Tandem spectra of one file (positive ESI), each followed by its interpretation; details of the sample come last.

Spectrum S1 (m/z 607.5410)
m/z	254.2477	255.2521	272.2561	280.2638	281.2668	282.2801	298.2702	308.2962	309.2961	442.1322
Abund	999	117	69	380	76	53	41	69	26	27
Formula candidates: C37H71N2O4+ 0.32. Eluted at 10.5 min.

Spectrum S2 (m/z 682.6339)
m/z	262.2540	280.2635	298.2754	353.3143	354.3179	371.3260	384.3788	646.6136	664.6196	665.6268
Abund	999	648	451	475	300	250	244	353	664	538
C42H84NO5+; most likely C42H83NO5 as [M+H]+. No structure assigned. Eluted at 10.5 min.

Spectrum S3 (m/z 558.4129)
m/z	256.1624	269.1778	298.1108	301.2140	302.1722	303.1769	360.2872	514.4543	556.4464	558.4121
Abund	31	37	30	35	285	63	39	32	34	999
Ion formula probably C32H57NNaO5+. Confidence 0.59. Eluted at 10.6 min.
Assigned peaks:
269.1778: C18H23NO+•
301.2140: C18H30NaO2+
302.1722: C16H25NNaO3+
360.2872: C21H39NNaO2+
558.4121: C32H57NNaO5+ precursor

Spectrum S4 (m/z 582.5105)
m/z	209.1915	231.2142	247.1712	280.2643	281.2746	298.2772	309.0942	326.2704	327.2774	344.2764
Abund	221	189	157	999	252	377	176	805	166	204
Ion formula probably C35H68NO5+. This scan alone may not settle the call. Eluted at 10.8 min.

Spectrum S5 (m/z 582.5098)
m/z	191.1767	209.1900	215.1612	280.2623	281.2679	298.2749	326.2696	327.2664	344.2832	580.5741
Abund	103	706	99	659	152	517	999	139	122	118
Ion formula probably C35H68NO5+. Confidence 0.85. Eluted at 10.8 min.
Assigned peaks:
209.1900: C14H25O+
280.2623: C18H34NO+
298.2749: C18H36NO2+
326.2696: C19H36NO3+

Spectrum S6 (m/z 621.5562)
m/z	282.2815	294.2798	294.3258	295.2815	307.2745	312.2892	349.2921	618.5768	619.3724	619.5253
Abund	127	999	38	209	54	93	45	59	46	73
Tentatively the lipid Cer 38:4;O3 (C38H69NO4, [M+NH4]+). Confidence 0.57. Eluted at 10.9 min.
Assigned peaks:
294.2798: C19H36NO+
307.2745: C19H35N2O+
312.2892: C19H38NO2+

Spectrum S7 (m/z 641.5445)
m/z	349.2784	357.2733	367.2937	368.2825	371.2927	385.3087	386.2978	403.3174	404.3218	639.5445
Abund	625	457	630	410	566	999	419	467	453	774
Ion formula probably C37H73N2O6+. This scan alone may not settle the call. Eluted at 11.0 min.

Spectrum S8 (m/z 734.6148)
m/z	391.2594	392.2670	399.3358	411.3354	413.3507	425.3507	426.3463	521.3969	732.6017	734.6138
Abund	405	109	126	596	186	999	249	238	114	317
Formula candidates: C40H85N3O6P+ 0.11. Eluted at 11.0 min.

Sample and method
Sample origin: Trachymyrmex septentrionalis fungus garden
Acquired on: maXis
Study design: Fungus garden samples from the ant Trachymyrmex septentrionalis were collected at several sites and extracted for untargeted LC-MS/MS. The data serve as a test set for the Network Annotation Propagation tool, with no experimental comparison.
Method: C18 reversed phase, ESI, maXis Q-TOF
Extract: dichloromethane/methanol
Material: fungus garden
Data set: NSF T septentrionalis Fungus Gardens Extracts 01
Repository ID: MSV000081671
